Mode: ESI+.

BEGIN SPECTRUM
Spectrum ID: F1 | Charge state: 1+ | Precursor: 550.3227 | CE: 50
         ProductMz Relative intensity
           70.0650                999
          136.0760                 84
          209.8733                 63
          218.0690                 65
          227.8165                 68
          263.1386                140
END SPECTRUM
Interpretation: Fragments with one fitting formula: 136.0760 C8H10NO+, 70.0650 C4H8N+. Elutes at 4.9 min.

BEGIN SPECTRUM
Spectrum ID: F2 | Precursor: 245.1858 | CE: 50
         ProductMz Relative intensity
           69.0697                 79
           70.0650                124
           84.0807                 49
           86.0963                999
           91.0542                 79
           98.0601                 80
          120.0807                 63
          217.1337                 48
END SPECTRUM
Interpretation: Tentatively H-Leu-Ile-OH, CCC(C)C(NC(=O)C(N)CC(C)C)C(=O)O or a related isomer (C12H24N2O3, [M+H]+). Class: Carboxylic acids and derivatives. Confidence 0.56. Elutes at 4.9 min.
Assigned peaks: 120.0807: C8H10N+ | 98.0601: C5H8NO+ | 91.0542: C7H7+ | 86.0963: C5H12N+ | 84.0807: C5H10N+ | 70.0650: C4H8N+ | 69.0697: C5H9+

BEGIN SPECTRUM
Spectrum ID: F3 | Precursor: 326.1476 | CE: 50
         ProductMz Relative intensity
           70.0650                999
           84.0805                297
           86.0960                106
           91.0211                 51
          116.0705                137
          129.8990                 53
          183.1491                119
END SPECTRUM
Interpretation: Ion C13H25KN3O4+, likely [M+K]+ of C13H25N3O4; structure open. This ion alone may not settle the call. Confidence 0.71. Elutes at 4.9 min.
Assigned peaks: 183.1491: C10H19N2O+ | 116.0705: C5H10NO2+ | 86.0960: C5H12N+ | 84.0805: C5H10N+ | 70.0650: C4H8N+

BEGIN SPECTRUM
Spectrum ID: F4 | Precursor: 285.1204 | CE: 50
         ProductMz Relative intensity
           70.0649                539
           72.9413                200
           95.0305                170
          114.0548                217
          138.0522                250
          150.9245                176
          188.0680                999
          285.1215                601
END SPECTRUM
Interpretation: Ion C14H18N2NaO3+, likely [M+Na]+ of C14H18N2O3; structure open. This scan alone may not settle the call. Confidence 0.71. Elutes at 4.9 min.
Assigned peaks: 285.1215: C14H18N2NaO3+ (precursor) | 188.0680: C9H11NNaO2+ | 138.0522: C5H9NNaO2+ | 114.0548: C5H8NO2+ | 70.0649: C4H8N+

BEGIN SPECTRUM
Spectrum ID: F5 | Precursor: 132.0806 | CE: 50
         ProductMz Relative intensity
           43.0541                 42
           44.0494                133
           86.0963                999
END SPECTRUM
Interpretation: Ion formula probably C9H10N+. May be an in-source fragment. Much of the strong signal is not assigned to this ion. The spectrum may be mixed. Elutes at 4.9 min.

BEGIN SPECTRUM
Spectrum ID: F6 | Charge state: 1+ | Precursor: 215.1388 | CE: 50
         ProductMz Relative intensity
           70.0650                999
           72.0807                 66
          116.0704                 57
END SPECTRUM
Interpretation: Likely H-Pro-Val-OH, CC(C)C(NC(=O)C1CCCN1)C(=O)O or a close isomer (C10H18N2O3, [M+H]+). Class: Carboxylic acids and derivatives. Confidence 0.78. Elutes at 4.9 min.
Assigned peaks: 116.0704: C5H10NO2+ | 72.0807: C4H10N+ | 70.0650: C4H8N+
Possible structures for C10H18N2O3 [M+H]+ (probability): H-Pro-Val-OH, CC(C)C(NC(=O)C1CCCN1)C(=O)O 0.78 | other 0.22

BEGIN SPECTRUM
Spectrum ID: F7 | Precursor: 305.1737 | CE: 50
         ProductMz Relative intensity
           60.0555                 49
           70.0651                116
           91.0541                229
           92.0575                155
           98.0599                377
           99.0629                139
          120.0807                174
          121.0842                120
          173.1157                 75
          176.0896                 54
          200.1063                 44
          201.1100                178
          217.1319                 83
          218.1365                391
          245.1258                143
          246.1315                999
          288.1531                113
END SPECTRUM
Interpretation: Fragments with one fitting formula: 120.0807 C8H10N+, 98.0599 C5H8NO+, 91.0541 C7H7+, 70.0651 C4H8N+. The spectrum may be mixed. Elutes at 4.9 min.

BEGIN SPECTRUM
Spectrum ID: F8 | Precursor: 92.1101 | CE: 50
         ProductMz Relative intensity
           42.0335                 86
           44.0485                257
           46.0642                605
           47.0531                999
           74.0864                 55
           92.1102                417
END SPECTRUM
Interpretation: Losses from the precursor: C2H7N to 47.0531. Elutes at 4.9 min.

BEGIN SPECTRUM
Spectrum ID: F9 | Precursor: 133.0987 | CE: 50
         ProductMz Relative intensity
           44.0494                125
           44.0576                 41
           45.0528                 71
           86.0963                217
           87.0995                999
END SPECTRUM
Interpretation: Fragments with one fitting formula: 86.0963 C5H12N+, 44.0494 C2H6N+. The spectrum may be mixed. Elutes at 4.9 min.

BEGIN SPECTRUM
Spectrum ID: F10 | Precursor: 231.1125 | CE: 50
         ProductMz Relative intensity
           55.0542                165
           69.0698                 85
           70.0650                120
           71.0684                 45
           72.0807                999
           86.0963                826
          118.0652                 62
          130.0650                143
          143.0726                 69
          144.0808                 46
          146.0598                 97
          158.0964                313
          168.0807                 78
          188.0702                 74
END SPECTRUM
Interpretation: [M+H]+ of C13H14N2O2, probably Tetrahydroharman-3-carboxylic acid, CC1NC(C(=O)O)Cc2c1[nH]c1ccccc21. Confidence 0.76. The spectrum may be mixed. Elutes at 4.9 min.
Assigned peaks: 188.0702: C11H10NO2+ | 168.0807: C12H10N+ | 158.0964: C11H12N+ | 146.0598: C9H8NO+ | 144.0808: C10H10N+ | 130.0650: C9H8N+ indolylmethyl (quinolinium) | 118.0652: C8H8N+ | 72.0807: C4H10N+ | 70.0650: C4H8N+ | 69.0698: C5H9+ | 55.0542: C4H7+
Possible structures for C13H14N2O2 [M+H]+ (probability): Tetrahydroharman-3-carboxylic acid, CC1NC(C(=O)O)Cc2c1[nH]c1ccccc21 0.76 | CC1c2c([nH]c3ccccc23)CNC1C(=O)O 0.04 | other 0.20

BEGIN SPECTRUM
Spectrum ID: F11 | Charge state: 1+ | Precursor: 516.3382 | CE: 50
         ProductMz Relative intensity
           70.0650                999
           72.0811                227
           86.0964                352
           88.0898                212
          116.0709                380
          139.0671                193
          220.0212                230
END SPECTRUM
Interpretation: Fragments with one fitting formula: 116.0709 C5H10NO2+, 86.0964 C5H12N+, 72.0811 C4H10N+, 70.0650 C4H8N+. Ranked ion formulas (unconfirmed): C23H50NO11+ 0.13. Elutes at 4.9 min.

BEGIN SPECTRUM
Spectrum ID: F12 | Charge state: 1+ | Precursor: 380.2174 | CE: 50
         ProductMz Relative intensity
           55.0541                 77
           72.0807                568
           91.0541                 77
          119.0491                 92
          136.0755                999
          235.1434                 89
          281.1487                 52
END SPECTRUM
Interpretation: Tentatively Tyr-Val-Val, CC(C)C(NC(=O)C(NC(=O)C(N)Cc1ccc(O)cc1)C(C)C)C(=O)O or a related isomer (C19H29N3O5, [M+H]+). Confidence 0.52. Elutes at 4.9 min.
Assigned peaks: 281.1487: C14H21N2O4+ | 235.1434: C13H19N2O2+ | 136.0755: C8H10NO+ | 119.0491: C8H7O+ | 91.0541: C7H7+ | 72.0807: C4H10N+ | 55.0541: C4H7+
Possible structures for C19H29N3O5 [M+H]+ (probability): Val-tyr-val, CC(C)C(N)C(=O)NC(Cc1ccc(O)cc1)C(=O)NC(C(=O)O)C(C)C 0.23 | Tyr-Val-Val, CC(C)C(NC(=O)C(NC(=O)C(N)Cc1ccc(O)cc1)C(C)C)C(=O)O 0.07 | other 0.70

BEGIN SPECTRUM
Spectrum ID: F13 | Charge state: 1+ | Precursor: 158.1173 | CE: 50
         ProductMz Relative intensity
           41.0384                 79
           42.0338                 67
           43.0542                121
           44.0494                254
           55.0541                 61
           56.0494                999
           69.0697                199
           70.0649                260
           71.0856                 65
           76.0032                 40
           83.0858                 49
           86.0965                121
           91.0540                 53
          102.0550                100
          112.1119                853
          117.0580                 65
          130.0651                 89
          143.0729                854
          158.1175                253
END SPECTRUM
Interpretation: Ion C8H16NO2+, likely [M+H]+ of C8H15NO2; structure open. Class: Carboxylic acids and derivatives. Confidence 0.73. Elutes at 4.9 min.
Assigned peaks: 158.1175: C8H16NO2+ (precursor) | 112.1119: C7H14N+ | 102.0550: C4H8NO2+ | 91.0540: C7H7+ | 86.0965: C5H12N+ | 83.0858: C6H11+ | 71.0856: C5H11+ | 70.0649: C4H8N+ | 69.0697: C5H9+ | 56.0494: C3H6N+ | 55.0541: C4H7+ | 44.0494: C2H6N+ | 43.0542: C3H7+ | 42.0338: C2H4N+ | 41.0384: C3H5+

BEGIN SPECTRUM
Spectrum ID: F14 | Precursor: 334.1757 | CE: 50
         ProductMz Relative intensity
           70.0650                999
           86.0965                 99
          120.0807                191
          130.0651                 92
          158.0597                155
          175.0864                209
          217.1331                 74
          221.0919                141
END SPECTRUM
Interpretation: Tentatively Pro-Phe-Ala, CC(NC(=O)C(Cc1ccccc1)NC(=O)C1CCCN1)C(=O)O or a related isomer (C17H23N3O4, [M+H]+). Confidence 0.68. Elutes at 4.9 min.
Assigned peaks: 221.0919: C11H13N2O3+ | 217.1331: C13H17N2O+ | 175.0864: C10H11N2O+ | 158.0597: C10H8NO+ | 130.0651: C9H8N+ | 120.0807: C8H10N+ | 86.0965: C5H12N+ | 70.0650: C4H8N+
Possible structures for C17H23N3O4 [M+H]+ (probability): Pro-Phe-Ala, CC(NC(=O)C(Cc1ccccc1)NC(=O)C1CCCN1)C(=O)O 0.68 | other 0.32

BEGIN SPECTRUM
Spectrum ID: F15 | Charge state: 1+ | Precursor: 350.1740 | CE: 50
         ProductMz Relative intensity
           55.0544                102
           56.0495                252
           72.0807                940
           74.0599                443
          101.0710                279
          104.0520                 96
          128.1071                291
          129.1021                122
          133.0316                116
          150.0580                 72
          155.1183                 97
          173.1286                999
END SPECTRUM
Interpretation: Tentatively Thr-Val-Met, CSCCC(NC(=O)C(NC(=O)C(N)C(C)O)C(C)C)C(=O)O or a related isomer (C14H27N3O5S, [M+H]+). Class: Carboxylic acids and derivatives. Confidence 0.68. Elutes at 5.0 min.
Assigned peaks: 173.1286: C8H17N2O2+ | 155.1183: C8H15N2O+ | 150.0580: C5H12NO2S+ | 133.0316: C5H9O2S+ | 129.1021: C6H13N2O+ | 128.1071: C7H14NO+ | 104.0520: C4H10NS+ | 101.0710: C4H9N2O+ | 74.0599: C3H8NO+ | 72.0807: C4H10N+ | 56.0495: C3H6N+ | 55.0544: C4H7+
Possible structures for C14H27N3O5S [M+H]+ (probability): Thr-Val-Met, CSCCC(NC(=O)C(NC(=O)C(N)C(C)O)C(C)C)C(=O)O 0.68 | Val-Thr-Met, CSCCC(NC(=O)C(NC(=O)C(N)C(C)C)C(C)O)C(=O)O 0.05 | other 0.27

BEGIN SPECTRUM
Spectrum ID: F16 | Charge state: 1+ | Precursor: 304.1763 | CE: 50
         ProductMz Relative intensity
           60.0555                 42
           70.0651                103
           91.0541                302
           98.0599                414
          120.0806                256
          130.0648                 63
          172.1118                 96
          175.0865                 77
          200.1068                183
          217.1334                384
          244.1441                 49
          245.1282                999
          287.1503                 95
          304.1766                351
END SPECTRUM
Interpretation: Likely N=C(N)NCCCC1NC(=O)C(Cc2ccccc2)NC1=O or a close isomer (C15H21N5O2, [M+H]+). Class: Carboxylic acids and derivatives. Confidence 0.77. Elutes at 5.0 min.
Assigned peaks: 304.1766: C15H22N5O2+ (precursor) | 287.1503: C15H19N4O2+ | 245.1282: C14H17N2O2+ | 244.1441: C14H18N3O+ | 217.1334: C13H17N2O+ | 200.1068: C13H14NO+ | 175.0865: C10H11N2O+ | 172.1118: C12H14N+ | 130.0648: C9H8N+ | 120.0806: C8H10N+ | 98.0599: C5H8NO+ | 91.0541: C7H7+ | 70.0651: C4H8N+
Possible structures for C15H21N5O2 [M+H]+ (probability): N=C(N)NCCCC1NC(=O)C(Cc2ccccc2)NC1=O 0.77 | other 0.23

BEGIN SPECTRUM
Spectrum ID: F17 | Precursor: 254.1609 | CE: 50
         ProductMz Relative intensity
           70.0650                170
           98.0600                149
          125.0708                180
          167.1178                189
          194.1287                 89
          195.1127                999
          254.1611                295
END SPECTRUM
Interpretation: Tentatively Verpacamide A, NC(N)=NCCCC1NC(=O)C2CCCN2C1=O or a related isomer (C11H19N5O2, [M+H]+). Class: Carboxylic acids and derivatives. Confidence 0.60. Elutes at 5.0 min.
Assigned peaks: 254.1611: C11H20N5O2+ (precursor) | 195.1127: C10H15N2O2+ | 194.1287: C10H16N3O+ | 167.1178: C9H15N2O+ | 125.0708: C6H9N2O+ | 98.0600: C5H8NO+ | 70.0650: C4H8N+
Possible structures for C11H19N5O2 [M+H]+ (probability): Verpacamide A, NC(N)=NCCCC1NC(=O)C2CCCN2C1=O 0.60 | other 0.40

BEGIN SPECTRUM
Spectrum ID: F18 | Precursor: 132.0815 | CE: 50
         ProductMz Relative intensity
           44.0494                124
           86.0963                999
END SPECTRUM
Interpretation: No confident match or formula. The spectrum may be mixed. Elutes at 5.0 min.

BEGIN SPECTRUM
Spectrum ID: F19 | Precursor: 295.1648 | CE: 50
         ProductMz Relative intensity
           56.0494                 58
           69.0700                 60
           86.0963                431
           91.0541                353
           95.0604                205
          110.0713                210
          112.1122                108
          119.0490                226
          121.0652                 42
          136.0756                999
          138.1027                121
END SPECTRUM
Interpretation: Tentatively H-Tyr-Ile-OH, CCC(C)C(NC(=O)C(N)Cc1ccc(O)cc1)C(=O)O or a related isomer (C15H22N2O4, [M+H]+). Class: Carboxylic acids and derivatives. Confidence 0.63. Elutes at 5.0 min.
Assigned peaks: 136.0756: C8H10NO+ | 121.0652: C8H9O+ | 119.0490: C8H7O+ | 112.1122: C7H14N+ | 95.0604: C5H7N2+ | 91.0541: C7H7+ | 86.0963: C5H12N+ | 69.0700: C5H9+ | 56.0494: C3H6N+
Possible structures for C15H22N2O4 [M+H]+ (probability): H-Tyr-Ile-OH, CCC(C)C(NC(=O)C(N)Cc1ccc(O)cc1)C(=O)O 0.26 | H-Tyr-Leu-OH, CC(C)CC(NC(=O)C(N)Cc1ccc(O)cc1)C(=O)O 0.07 | other 0.67

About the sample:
Instrument: Thermo Orbitrap Exploris 240
Run type: pooled QC
Sample metadata: material: Bacterial cells
Dataset: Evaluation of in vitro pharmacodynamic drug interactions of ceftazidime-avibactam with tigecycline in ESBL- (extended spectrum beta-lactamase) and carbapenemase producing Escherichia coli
